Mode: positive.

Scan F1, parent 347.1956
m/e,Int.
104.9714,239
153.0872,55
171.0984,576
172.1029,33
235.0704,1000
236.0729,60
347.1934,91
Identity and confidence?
Ion formula probably C15H33NaO5P+. RT 373 s.
Assigned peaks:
  m/z 347.1934 C15H33NaO5P+ (precursor)
  m/z 235.0704 C7H17NaO5P+
  m/z 104.9714 H3NaO3P+

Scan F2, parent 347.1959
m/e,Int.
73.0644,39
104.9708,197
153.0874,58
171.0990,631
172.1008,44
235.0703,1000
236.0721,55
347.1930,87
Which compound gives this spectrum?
Ion formula probably C15H33NaO5P+. RT 383 s.
Assigned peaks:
  m/z 347.1930 C15H33NaO5P+ (precursor)
  m/z 235.0703 C7H17NaO5P+
  m/z 153.0874 C7H14NaO2+
  m/z 104.9708 H3NaO3P+

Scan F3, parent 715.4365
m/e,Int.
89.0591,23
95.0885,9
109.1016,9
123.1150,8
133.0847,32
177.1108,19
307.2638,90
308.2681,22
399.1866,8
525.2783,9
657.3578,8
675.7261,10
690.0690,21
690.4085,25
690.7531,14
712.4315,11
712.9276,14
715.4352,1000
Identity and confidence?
Small ions: 109.1016 C8H13+, 89.0591 C4H9O2+. RT 390 s.

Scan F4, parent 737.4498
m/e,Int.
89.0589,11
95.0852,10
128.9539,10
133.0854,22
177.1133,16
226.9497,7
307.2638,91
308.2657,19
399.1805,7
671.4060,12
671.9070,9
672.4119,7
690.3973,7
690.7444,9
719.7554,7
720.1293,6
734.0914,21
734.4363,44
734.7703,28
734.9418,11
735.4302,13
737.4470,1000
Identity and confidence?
Small ions: 133.0854 C6H13O3+, 95.0852 C7H11+. RT 390 s.

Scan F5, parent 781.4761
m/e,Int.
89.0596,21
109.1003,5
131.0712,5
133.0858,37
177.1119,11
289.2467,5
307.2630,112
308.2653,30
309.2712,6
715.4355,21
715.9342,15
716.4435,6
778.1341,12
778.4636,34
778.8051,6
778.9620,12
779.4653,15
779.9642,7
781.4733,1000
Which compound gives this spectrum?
Ion formula probably C42H69O13+. This scan alone may not settle the call. RT 393 s.
Assigned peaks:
  m/z 781.4733 C42H69O13+ (precursor)
  m/z 307.2630 C20H35O2+
  m/z 177.1119 C8H17O4+
  m/z 133.0858 C6H13O3+
  m/z 109.1003 C8H13+
  m/z 89.0596 C4H9O2+
Chance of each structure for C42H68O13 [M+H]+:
  Saikosaponin A, CC1OC(OC2CCC3(C)C(CCC4(C)C3C=CC35OCC6(CCC(C)(C)CC63)C(O)CC45C)C2(C)CO)C(O)C(OC2OC(CO)C(O)C(O)C2O)C1O (0.30)
  none of these (0.70)

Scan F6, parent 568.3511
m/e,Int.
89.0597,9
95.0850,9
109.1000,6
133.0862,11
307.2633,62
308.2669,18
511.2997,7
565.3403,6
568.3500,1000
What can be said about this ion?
Small ions: 133.0862 C6H13O3+, 95.0850 C7H11+, 89.0597 C4H9O2+. RT 405 s.

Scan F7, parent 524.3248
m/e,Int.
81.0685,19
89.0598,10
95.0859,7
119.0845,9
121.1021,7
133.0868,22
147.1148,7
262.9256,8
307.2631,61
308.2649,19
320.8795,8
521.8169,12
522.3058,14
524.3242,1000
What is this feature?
Small ions: 95.0859 C7H11+, 89.0598 C4H9O2+. RT 406 s.

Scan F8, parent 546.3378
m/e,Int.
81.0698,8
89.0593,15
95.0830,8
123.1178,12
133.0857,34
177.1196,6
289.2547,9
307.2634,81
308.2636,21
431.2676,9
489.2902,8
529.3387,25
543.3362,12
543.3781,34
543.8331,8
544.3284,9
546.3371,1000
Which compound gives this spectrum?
Small ions: 133.0857 C6H13O3+, 89.0593 C4H9O2+, 81.0698 C6H9+. RT 407 s.

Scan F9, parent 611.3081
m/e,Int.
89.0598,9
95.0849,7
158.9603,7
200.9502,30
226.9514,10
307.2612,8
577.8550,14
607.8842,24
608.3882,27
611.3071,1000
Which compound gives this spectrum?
Small ions: 95.0849 C7H11+, 89.0598 C4H9O2+. RT 447 s.

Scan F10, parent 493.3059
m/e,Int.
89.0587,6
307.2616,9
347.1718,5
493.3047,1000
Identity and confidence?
Ion formula probably C30H41N2O4+. This scan alone may not settle the call. RT 474 s.

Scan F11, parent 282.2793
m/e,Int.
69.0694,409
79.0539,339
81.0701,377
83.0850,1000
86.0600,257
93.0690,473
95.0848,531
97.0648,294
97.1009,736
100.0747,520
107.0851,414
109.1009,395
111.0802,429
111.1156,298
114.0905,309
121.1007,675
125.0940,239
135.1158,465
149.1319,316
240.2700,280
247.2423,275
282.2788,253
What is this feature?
Likely formula C18H35NO ([M+H]+, ion C18H36NO+). Class: Fatty Acyls. RT 477 s.
Assigned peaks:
  m/z 282.2788 C18H36NO+ (precursor)
  m/z 247.2423 C18H31+ (loss of H2O + NH3)
  m/z 149.1319 C11H17+
  m/z 135.1158 C10H15+
  m/z 121.1007 C9H13+
  m/z 114.0905 C6H12NO+
  m/z 111.0802 C7H11O+
  m/z 109.1009 C8H13+
  m/z 107.0851 C8H11+
  m/z 100.0747 C5H10NO+
  m/z 97.1009 C7H13+
  m/z 97.0648 C6H9O+
  m/z 95.0848 C7H11+
  m/z 93.0690 C7H9+
  m/z 86.0600 C4H8NO+
  m/z 83.0850 C6H11+
  m/z 81.0701 C6H9+
  m/z 79.0539 C6H7+
  m/z 69.0694 C5H9+

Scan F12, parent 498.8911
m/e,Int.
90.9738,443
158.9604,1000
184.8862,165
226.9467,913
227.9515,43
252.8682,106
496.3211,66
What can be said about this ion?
Likely inorganic or metal-containing ion. RT 587 s.

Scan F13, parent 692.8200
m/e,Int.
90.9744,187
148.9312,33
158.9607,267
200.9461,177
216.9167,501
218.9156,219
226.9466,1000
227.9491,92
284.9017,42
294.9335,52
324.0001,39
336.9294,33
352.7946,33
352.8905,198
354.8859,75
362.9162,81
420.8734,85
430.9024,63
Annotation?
Likely inorganic or metal-containing ion. RT 604 s.

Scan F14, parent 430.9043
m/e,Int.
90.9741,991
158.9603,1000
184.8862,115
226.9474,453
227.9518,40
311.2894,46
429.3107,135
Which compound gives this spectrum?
Likely inorganic or metal-containing ion. RT 608 s.

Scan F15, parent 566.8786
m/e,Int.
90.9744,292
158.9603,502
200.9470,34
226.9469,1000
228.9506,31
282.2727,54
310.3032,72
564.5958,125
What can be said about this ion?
Likely inorganic or metal-containing ion. RT 610 s.

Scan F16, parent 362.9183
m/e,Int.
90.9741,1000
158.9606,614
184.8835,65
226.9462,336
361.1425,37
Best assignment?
Likely inorganic or metal-containing ion. RT 612 s.

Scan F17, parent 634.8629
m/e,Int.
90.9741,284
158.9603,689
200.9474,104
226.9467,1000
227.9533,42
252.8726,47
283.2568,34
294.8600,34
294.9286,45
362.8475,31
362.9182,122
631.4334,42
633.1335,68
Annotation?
Likely inorganic or metal-containing ion. RT 614 s.

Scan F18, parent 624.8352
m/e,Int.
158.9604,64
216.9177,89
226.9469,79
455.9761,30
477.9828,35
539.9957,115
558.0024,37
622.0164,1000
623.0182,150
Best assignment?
Likely inorganic or metal-containing ion. RT 615 s.

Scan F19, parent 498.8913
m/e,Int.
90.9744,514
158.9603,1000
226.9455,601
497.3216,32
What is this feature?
Likely inorganic or metal-containing ion. RT 616 s.

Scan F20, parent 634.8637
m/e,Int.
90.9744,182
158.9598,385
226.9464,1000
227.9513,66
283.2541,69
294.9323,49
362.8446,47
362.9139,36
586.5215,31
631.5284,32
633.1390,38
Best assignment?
Likely inorganic or metal-containing ion. RT 617 s.

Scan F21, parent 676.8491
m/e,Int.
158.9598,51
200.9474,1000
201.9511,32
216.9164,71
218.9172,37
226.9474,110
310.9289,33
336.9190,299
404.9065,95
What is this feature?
Likely inorganic or metal-containing ion. RT 617 s.

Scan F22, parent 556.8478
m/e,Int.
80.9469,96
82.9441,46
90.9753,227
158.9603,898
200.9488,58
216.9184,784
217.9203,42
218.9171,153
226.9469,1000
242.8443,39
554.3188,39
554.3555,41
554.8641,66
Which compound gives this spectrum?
Likely inorganic or metal-containing ion. RT 620 s.

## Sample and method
Source given for the study: Marine Sediment
Mass spectrometer: impact
This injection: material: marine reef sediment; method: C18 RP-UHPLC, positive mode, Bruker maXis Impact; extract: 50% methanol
Study: SEED Sediment Samples Dec 2018
